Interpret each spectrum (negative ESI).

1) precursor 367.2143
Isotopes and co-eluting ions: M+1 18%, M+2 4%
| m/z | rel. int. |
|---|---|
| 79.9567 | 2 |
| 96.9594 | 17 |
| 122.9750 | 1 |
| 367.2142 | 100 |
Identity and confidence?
Tentatively 2-(2-tridecoxyethoxy)ethyl hydrogen sulfate, CCCCCCCCCCCCCOCCOCCOS(=O)(=O)O or a related isomer (C17H36O6S, [M-H]-). Class: Organic sulfuric acids and derivatives. Confidence 0.57. Retention time: 1.9 min. Energy setting: 35.
Annotated peaks: m/z 367.2142 C17H35O6S- precursor | m/z 122.9750 C2H3O4S- | m/z 96.9594 HO4S-
Ranked candidates for C17H36O6S [M-H]-: 0.57 2-(2-tridecoxyethoxy)ethyl hydrogen sulfate, CCCCCCCCCCCCCOCCOCCOS(=O)(=O)O | 0.43 none of these

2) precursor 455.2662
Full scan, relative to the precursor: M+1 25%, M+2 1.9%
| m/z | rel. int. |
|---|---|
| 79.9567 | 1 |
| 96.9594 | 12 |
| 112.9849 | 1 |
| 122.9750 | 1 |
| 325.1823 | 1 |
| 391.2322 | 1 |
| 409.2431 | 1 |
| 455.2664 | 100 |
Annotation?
Best ion formula, uncertain: C21H43O8S-. Confidence 0.62. Retention time: 2.0 min. Energy setting: 35.
Annotated peaks: m/z 455.2664 C21H43O8S- precursor | m/z 391.2322 C19H35O8- loss of C2H8S | m/z 122.9750 C2H3O4S- | m/z 96.9594 HO4S-
Ranked candidates for C21H44O8S [M-H]-: 0.16 CCCCCCCCCCCCCOCCOCCOCCOCCOS(=O)(=O)O | 0.84 none of these

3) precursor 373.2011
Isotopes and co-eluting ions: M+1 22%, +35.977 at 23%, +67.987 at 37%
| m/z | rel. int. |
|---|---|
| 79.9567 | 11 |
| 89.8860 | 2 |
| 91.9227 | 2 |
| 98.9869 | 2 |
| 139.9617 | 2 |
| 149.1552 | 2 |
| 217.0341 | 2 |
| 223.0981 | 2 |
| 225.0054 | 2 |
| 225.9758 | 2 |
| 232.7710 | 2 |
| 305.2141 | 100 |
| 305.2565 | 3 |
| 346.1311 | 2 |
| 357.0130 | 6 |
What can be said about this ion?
Best ion formula, uncertain: C22H29O5-. Retention time: 2.0 min. Energy setting: 35.

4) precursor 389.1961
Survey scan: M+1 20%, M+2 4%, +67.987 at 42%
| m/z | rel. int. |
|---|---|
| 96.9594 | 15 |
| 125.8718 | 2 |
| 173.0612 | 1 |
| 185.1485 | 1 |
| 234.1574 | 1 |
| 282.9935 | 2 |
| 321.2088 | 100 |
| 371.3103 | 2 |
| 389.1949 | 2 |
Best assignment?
Tentatively 2-(2-tridecoxyethoxy)ethyl hydrogen sulfate, CCCCCCCCCCCCCOCCOCCOS(=O)(=O)O or a related isomer (C17H36O6S, [M+Na-2H]-). Class: Organic sulfuric acids and derivatives. This ion alone may not settle the call. Confidence 0.51. Retention time: 2.1 min. Energy setting: 35.
Annotated peaks: m/z 389.1949 C17H34NaO6S- precursor | m/z 321.2088 C16H33O4S- loss of CHNaO2 | m/z 96.9594 HO4S-

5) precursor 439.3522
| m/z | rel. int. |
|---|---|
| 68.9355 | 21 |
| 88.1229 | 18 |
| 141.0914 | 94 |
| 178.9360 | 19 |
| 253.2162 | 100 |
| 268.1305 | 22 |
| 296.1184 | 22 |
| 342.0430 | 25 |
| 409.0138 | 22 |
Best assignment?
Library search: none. Tentative formulas, best first: C25H47N2O4-, score 0.23. The spectrum may be mixed. Retention time: 2.1 min. Energy setting: 35.

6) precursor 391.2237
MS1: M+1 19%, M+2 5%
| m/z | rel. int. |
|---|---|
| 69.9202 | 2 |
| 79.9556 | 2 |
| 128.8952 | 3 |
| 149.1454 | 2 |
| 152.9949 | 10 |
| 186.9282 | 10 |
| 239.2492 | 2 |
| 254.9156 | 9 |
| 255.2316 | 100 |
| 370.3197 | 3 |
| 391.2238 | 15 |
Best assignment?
Best ion formula, uncertain: C19H36O6P-. Confidence 0.59. Retention time: 2.2 min. Energy setting: 35.
Annotated peaks: m/z 391.2238 C19H36O6P- precursor | m/z 255.2316 C16H31O2- loss of C3H5O4P | m/z 152.9949 C3H6O5P-
Ranked candidates for C19H37O6P [M-H]-: 0.49 CPA(16:0/0:0), CCCCCCCCCCCCCCCC(=O)OCC1COP(=O)(O)O1 | 0.51 none of these

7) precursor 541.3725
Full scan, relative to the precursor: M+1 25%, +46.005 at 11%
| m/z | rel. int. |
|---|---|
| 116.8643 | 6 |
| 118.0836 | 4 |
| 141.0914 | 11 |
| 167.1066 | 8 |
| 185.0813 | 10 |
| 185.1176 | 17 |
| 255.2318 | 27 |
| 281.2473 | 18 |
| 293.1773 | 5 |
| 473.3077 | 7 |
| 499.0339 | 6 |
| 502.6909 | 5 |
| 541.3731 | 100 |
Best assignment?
Composition C30H53O8-; not identified further. This scan alone may not settle the call. Confidence 0.97. Retention time: 2.2 min. Energy setting: 35.
Annotated peaks: m/z 541.3731 C30H53O8- precursor | m/z 473.3077 C25H45O8- loss of C5H8 | m/z 281.2473 C18H33O2- | m/z 255.2318 C16H31O2- | m/z 185.1176 C10H17O3- | m/z 185.0813 C9H13O4- | m/z 167.1066 C10H15O2- | m/z 141.0914 C8H13O2-

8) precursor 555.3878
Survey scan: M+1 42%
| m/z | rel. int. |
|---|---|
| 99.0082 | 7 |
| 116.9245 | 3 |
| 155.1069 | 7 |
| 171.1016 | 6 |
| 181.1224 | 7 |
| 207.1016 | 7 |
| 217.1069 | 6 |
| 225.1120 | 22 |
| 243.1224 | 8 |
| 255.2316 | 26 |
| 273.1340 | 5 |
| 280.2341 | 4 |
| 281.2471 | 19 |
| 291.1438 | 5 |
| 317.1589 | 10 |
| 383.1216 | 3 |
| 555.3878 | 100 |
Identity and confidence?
Best ion formula, uncertain: C31H55O8-. Retention time: 2.3 min. Energy setting: 35.
Annotated peaks: m/z 555.3878 C31H55O8- precursor | m/z 317.1589 C15H25O7- | m/z 291.1438 C13H23O7- | m/z 281.2471 C18H33O2- | m/z 273.1340 C13H21O6- | m/z 255.2316 C16H31O2- | m/z 243.1224 C12H19O5- | m/z 225.1120 C12H17O4- | m/z 217.1069 C10H17O5- | m/z 207.1016 C12H15O3- | m/z 181.1224 C11H17O2- | m/z 171.1016 C9H15O3- | m/z 155.1069 C9H15O2- | m/z 99.0082 C4H3O3-

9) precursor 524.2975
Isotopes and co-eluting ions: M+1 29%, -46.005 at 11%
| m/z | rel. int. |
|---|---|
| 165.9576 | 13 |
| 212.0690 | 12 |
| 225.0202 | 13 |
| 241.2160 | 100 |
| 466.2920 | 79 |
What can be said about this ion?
Composition C24H47NO9P-; not identified further. Class: Glycerophospholipids. This scan alone may not settle the call. Confidence 0.95. Retention time: 2.3 min. Energy setting: 35.
Annotated peaks: m/z 466.2920 C22H45NO7P- loss of C2H2O2 | m/z 241.2160 C15H29O2-

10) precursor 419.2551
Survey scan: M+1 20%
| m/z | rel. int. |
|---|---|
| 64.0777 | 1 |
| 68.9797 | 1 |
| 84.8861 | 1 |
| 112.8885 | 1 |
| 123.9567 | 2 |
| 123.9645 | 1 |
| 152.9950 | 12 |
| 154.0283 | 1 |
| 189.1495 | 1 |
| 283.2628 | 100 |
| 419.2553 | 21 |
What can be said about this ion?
Tentatively CPA(18:0/0:0), CCCCCCCCCCCCCCCCCC(=O)OCC1COP(=O)(O)O1 or a related isomer (C21H41O6P, [M-H]-). Confidence 0.59. Retention time: 2.4 min. Energy setting: 35.
Annotated peaks: m/z 419.2553 C21H40O6P- precursor | m/z 283.2628 C18H35O2- loss of C3H5O4P | m/z 152.9950 C3H6O5P-
Ranked candidates for C21H41O6P [M-H]-: 0.59 CPA(18:0/0:0), CCCCCCCCCCCCCCCCCC(=O)OCC1COP(=O)(O)O1 | 0.41 none of these

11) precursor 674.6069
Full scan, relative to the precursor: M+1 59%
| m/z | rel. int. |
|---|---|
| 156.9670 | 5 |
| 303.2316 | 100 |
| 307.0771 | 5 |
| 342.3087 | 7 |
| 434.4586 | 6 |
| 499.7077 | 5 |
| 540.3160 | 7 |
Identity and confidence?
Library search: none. Tentative formulas, best first: C43H80NO4-, score 0.68. Retention time: 2.5 min. Energy setting: 35.

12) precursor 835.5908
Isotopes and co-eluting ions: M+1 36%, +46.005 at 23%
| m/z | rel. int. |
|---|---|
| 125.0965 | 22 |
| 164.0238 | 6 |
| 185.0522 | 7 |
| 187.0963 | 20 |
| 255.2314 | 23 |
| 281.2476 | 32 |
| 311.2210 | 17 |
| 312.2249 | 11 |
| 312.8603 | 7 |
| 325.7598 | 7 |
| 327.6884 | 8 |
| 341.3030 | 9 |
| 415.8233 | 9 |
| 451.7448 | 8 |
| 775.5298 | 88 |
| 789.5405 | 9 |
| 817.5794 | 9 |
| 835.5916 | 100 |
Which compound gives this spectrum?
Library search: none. Formula: undetermined. Precursor loses H2O to 817.5794, C2H6O to 789.5405. Retention time: 3.0 min. Energy setting: 35.

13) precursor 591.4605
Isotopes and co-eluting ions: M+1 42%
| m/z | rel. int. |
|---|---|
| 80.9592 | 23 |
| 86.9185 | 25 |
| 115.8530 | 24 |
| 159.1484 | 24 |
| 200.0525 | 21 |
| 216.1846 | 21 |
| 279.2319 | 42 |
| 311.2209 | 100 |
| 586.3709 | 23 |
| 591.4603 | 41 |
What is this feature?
Best ion formula, uncertain: C36H63O6-. Retention time: 3.1 min. Energy setting: 35.

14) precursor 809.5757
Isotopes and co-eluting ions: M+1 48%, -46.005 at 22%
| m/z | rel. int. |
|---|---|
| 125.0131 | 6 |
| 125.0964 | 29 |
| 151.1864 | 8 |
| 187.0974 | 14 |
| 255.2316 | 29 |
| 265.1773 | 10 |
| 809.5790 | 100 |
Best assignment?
Best ion formula, uncertain: C46H81O11-. This ion alone may not settle the call. Confidence 0.66. Retention time: 3.1 min. Energy setting: 35.
Annotated peaks: m/z 809.5790 C46H81O11- precursor | m/z 265.1773 C16H25O3- | m/z 255.2316 C16H31O2- | m/z 187.0974 C9H15O4- | m/z 125.0964 C8H13O-

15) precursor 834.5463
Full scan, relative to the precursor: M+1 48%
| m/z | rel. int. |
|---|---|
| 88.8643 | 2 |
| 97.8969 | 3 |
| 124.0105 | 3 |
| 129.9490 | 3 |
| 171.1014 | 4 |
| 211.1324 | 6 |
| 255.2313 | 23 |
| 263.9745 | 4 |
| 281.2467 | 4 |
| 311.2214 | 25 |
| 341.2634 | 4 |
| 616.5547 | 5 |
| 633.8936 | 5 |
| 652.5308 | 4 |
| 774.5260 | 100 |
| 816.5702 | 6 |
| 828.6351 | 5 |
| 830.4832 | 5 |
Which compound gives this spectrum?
Probably PC 34:2;O2, C42H80NO10P, as [M+HCOO]-. Confidence 0.85. Retention time: 3.1 min. Energy setting: 35.
Annotated peaks: m/z 774.5260 C41H77NO10P- loss of C2H4O2 | m/z 311.2214 C18H31O4- | m/z 281.2467 C18H33O2- | m/z 255.2313 C16H31O2- | m/z 211.1324 C12H19O3- | m/z 171.1014 C9H15O3-

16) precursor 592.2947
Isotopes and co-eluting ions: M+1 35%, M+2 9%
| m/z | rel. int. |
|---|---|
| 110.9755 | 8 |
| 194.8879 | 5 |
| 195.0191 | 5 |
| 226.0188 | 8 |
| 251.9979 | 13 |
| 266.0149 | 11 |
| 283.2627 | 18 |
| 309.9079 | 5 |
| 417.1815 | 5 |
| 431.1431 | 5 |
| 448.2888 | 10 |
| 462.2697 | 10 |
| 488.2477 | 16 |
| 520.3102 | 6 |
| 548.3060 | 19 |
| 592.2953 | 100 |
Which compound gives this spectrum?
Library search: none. Tentative formulas, best first: C28H50NO8S2-, score 0.14. Precursor loses CO2 to 548.3060. Retention time: 3.4 min. Energy setting: 35.

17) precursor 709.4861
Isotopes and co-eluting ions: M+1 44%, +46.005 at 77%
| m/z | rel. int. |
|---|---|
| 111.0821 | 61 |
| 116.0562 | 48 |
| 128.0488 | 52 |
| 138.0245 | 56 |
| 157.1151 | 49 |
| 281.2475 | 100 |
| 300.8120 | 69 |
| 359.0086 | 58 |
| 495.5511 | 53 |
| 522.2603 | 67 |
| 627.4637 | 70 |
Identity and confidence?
Composition C38H70NaO10-; not identified further. This ion alone may not settle the call. Retention time: 3.4 min. Energy setting: 35.

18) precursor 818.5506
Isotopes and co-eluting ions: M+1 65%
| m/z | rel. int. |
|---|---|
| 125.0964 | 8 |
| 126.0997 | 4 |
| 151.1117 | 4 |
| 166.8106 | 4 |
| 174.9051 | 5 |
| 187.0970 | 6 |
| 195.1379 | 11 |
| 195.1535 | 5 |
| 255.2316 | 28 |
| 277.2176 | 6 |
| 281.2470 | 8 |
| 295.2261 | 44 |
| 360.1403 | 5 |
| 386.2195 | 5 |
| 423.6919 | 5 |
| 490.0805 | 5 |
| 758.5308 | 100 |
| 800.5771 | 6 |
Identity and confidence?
A weak lead: PC 34:2;O, C42H80NO9P, [M+HCOO]-. Confidence 0.60. Retention time: 3.6 min. Energy setting: 35.
Annotated peaks: m/z 758.5308 C41H77NO9P- loss of C2H4O2 | m/z 295.2261 C18H31O3- | m/z 281.2470 C18H33O2- | m/z 277.2176 C18H29O2- | m/z 255.2316 C16H31O2- | m/z 195.1379 C12H19O2- | m/z 187.0970 C9H15O4- | m/z 151.1117 C10H15O- | m/z 125.0964 C8H13O-

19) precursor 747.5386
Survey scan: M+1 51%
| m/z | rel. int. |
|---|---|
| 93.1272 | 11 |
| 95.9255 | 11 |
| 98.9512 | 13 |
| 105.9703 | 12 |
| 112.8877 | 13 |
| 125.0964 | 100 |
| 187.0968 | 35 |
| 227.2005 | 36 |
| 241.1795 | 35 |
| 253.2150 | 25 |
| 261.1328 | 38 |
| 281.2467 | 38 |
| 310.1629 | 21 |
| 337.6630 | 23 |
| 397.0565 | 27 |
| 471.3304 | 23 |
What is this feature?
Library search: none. Tentative formulas, best first: C44H75O9-, score 0.29. Retention time: 3.6 min. Energy setting: 35.

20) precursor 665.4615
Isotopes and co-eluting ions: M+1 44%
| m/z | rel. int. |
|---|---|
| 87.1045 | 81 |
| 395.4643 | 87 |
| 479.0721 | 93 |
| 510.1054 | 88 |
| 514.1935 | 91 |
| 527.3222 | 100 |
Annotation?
Best ion formula, uncertain: C36H64F3O7-. This ion alone may not settle the call. Much of the strong signal is not assigned to this ion. Retention time: 3.7 min. Energy setting: 35.

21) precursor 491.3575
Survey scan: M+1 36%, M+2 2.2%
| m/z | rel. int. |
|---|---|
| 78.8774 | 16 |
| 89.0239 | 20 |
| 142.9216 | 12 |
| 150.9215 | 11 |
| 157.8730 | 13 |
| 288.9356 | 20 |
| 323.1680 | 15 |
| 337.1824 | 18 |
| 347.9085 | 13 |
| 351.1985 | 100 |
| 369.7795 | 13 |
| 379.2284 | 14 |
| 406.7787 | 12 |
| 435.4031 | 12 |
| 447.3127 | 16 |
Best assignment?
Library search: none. Tentative formulas, best first: C26H51O8-, score 0.29. Retention time: 3.8 min. Energy setting: 35.

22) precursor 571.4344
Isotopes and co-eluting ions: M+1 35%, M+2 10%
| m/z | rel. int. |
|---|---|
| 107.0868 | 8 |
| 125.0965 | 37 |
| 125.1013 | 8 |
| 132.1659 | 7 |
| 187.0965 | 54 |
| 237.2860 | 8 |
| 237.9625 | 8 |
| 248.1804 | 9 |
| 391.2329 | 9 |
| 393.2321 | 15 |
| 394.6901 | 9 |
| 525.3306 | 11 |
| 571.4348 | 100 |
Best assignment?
Likely formula C36H60O5 ([M-H]-, ion C36H59O5-). Class: Fatty Acyls. This scan alone may not settle the call. Confidence 0.91. Retention time: 3.9 min. Energy setting: 35.
Annotated peaks: m/z 571.4348 C36H59O5- precursor | m/z 187.0965 C9H15O4- | m/z 125.0965 C8H13O- | m/z 107.0868 C8H11-

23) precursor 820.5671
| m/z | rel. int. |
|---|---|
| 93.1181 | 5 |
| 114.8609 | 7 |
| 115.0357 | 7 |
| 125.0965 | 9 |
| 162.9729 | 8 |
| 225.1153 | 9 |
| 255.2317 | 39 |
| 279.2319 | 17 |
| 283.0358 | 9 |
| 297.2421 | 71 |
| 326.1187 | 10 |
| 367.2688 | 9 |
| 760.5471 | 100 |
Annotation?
A weak lead: PC 34:1;O, C42H82NO9P, [M+HCOO]-. Confidence 0.64. The spectrum may be mixed. Retention time: 4.2 min. Energy setting: 35.
Annotated peaks: m/z 760.5471 C41H79NO9P- loss of C2H4O2 | m/z 367.2688 C18H39O7- | m/z 297.2421 C18H33O3- | m/z 279.2319 C18H31O2- | m/z 255.2317 C16H31O2- | m/z 125.0965 C8H13O-

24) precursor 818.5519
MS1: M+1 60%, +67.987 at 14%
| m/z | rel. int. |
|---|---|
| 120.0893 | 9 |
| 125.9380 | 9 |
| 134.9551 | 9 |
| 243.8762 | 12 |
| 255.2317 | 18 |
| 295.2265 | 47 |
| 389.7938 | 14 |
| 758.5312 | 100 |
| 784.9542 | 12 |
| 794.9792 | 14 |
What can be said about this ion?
Composition C43H81NO11P-; not identified further. This scan alone may not settle the call. Confidence 0.94. Retention time: 4.3 min. Energy setting: 35.
Annotated peaks: m/z 758.5312 C41H77NO9P- loss of C2H4O2 | m/z 295.2265 C18H31O3- | m/z 255.2317 C16H31O2-

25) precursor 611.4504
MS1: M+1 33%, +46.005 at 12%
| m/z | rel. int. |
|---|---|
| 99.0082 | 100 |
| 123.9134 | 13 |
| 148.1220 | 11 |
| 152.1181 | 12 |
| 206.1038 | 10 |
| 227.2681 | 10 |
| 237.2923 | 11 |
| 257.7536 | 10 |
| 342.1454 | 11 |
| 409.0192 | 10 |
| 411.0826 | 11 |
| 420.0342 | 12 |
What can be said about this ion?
Best ion formula, uncertain: C36H64ClO5-. This ion alone may not settle the call. Much of the strong signal is not assigned to this ion. Retention time: 4.8 min. Energy setting: 35.

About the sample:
Species: Homo sapiens
Acquired on: Obitrap ID-X Tribrid
Method: HILIC, negative ESI, metabolomics
Time: 2-10 days (fresh, pre-placement)
Decomposition stage: Fresh
Material: tibial bone
Clinical group: deceased body donor
Dataset: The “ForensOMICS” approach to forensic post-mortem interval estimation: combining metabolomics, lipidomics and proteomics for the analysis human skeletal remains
